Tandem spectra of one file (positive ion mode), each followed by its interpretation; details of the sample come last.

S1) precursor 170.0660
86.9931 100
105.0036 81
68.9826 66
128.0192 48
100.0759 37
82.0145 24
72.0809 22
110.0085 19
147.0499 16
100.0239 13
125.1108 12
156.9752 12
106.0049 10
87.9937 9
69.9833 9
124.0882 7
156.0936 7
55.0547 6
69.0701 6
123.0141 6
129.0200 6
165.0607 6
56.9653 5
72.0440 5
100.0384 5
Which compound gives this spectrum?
Probably not a sample metabolite as such: magnesium adduct ion, MgC6H12NO3+. RT = 40 s CE 40.

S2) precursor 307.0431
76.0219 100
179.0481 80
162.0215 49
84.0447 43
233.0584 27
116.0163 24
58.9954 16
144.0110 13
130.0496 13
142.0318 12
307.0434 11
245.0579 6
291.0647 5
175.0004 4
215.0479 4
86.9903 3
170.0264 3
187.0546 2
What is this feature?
The ion is C10H12KN4O5+. Another ion of the same compound would help confirm this. Some main peaks are unassigned, so the spectrum may be mixed. RT = 40 s CE 40.

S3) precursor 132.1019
87.0266 100
86.0967 99 C5H12N+ loss of CH2O2
90.0552 92 C3H8NO2+ loss of C3H6
61.0111 67
85.0286 12
74.0241 12 C2H4NO2+ loss of C4H10
69.0702 11 C5H9+ loss of CH5NO2
87.0546 11
58.9955 10
85.0114 9
87.1002 6
105.0007 6
57.0341 6 C3H5O+ loss of C3H9NO
75.0268 5
53.0391 5 C4H5+ loss of C2H9NO2
105.0368 4
77.0059 4
74.9903 4
132.1004 3
91.0213 3
91.0579 3
90.9036 3
105.0698 2
114.0664 2
What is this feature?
C6H14NO2+; most likely C6H13NO2 as [M+H]+. No structure assigned. This scan alone may not settle the call. RT = 40 s CE 40.
Candidates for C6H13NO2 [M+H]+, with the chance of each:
  26% Leucine, CC(C)CC(N)C(=O)O
  12% Isoleucine, CCC(C)C(N)C(=O)O
  3% Norleucine, CCCCC(N)C(=O)O
  59% not listed

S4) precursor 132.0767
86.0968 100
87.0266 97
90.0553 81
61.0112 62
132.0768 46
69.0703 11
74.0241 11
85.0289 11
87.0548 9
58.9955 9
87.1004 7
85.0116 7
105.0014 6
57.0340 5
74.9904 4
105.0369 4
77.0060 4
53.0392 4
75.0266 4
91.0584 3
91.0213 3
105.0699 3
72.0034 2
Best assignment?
The ion is C4H10N3O2+. Some main peaks are unassigned, so the spectrum may be mixed. The spectrum may be mixed. RT = 40 s CE 40.

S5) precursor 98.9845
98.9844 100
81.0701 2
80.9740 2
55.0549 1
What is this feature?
Ion formula probably H4O4P+. Possibly formed in the source. RT = 40 s CE 40.

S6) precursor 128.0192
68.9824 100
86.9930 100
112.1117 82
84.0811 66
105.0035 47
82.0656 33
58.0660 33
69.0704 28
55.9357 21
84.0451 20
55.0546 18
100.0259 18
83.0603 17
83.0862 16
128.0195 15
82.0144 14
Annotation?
Probably not a sample metabolite as such: magnesium adduct ion, MgC3H6NO3+. RT = 40 s CE 40.

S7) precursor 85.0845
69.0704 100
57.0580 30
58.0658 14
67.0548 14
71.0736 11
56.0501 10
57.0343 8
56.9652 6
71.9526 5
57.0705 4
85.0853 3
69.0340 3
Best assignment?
No formula scored well. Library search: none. The spectrum may be mixed. RT = 40 s CE 40.

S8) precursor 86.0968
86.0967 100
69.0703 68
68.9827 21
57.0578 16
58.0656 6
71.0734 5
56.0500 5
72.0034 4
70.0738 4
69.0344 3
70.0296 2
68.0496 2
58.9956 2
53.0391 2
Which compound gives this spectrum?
Mass differences fit NH3 to 69.0703. Fragments with one fitting formula: 69.0703 C5H9+, 58.0656 C3H8N+, 56.0500 C3H6N+. No formula scored well. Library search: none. RT = 41 s CE 40.

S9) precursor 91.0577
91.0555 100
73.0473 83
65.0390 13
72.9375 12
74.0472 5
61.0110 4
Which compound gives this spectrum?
Likely siloxane background ion. RT = 41 s CE 40.

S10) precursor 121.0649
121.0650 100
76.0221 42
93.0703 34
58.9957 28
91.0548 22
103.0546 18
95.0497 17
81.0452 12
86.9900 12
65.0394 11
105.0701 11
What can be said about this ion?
The ion is C8H9O+. The spectrum may be mixed. RT = 41 s CE 40.

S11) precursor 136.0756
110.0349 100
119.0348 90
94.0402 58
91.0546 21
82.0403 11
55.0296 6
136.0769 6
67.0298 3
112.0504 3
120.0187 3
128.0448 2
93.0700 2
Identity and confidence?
The ion is C8H10NO+. This scan alone may not settle the call. Some main peaks are unassigned, so the spectrum may be mixed. RT = 41 s CE 40.

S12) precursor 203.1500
85.0288 100 C4H5O2+
60.0813 13 C3H10N+
203.1494 11 precursor
145.0492 11
112.1120 9 C7H14N+ loss of CH5N3O2
129.1386 8 C7H17N2+ loss of CH2N2O2
70.0656 7 C4H8N+
116.0710 3
84.0813 3
144.1018 3
88.0874 3
157.0339 2
Identity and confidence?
C8H19N4O2+; most likely C8H18N4O2 as [M+H]+. No structure assigned. Class: Carboxylic acids and derivatives. The spectrum may be mixed. RT = 41 s CE 40.
Candidates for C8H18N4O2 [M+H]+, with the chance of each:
  21% Symmetric dimethylarginine, CN=C(NC)NCCCC(N)C(=O)O
  79% not listed

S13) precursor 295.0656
159.0276 100 C5H4N4NaO+
104.1064 10
158.9987 6
160.0290 6
196.8751 5
203.1851 4
86.0953 3
Identity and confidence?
Ion formula probably C10H8N8NaO2+. This scan alone may not settle the call. RT = 41 s CE 40.

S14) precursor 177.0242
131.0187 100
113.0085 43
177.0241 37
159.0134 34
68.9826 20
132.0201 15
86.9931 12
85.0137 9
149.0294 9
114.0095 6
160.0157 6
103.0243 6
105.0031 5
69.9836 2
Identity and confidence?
Probably not a sample metabolite as such: magnesium adduct ion, MgC4H9O6+. RT = 41 s CE 40.

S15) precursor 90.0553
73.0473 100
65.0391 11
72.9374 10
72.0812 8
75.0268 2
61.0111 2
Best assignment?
Likely siloxane background ion. RT = 41 s CE 40.

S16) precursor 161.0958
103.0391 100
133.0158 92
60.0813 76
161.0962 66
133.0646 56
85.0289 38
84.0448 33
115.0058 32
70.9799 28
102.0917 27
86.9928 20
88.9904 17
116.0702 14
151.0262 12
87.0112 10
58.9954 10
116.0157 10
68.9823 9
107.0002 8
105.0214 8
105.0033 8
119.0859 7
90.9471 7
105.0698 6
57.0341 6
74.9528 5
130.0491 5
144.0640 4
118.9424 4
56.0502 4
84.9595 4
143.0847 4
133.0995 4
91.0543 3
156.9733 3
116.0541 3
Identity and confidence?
Ion formula probably C11H13O+. This spectrum alone may not be enough to confirm it. Some main peaks are unassigned, so the spectrum may be mixed. The spectrum may be mixed. RT = 41 s CE 40.

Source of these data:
Species: Homo sapiens
MS platform: Thermo Q Exactive HF-X Orbitrap
Strain: SNU-668 Erastin-resistant
Material: gastric cancer cells
Method: positive ion mode
Genotype: ESRP1 knockdown (shRNA)
Sample metadata: sample source: siESRP1_3; treatment: Knockout
Dataset: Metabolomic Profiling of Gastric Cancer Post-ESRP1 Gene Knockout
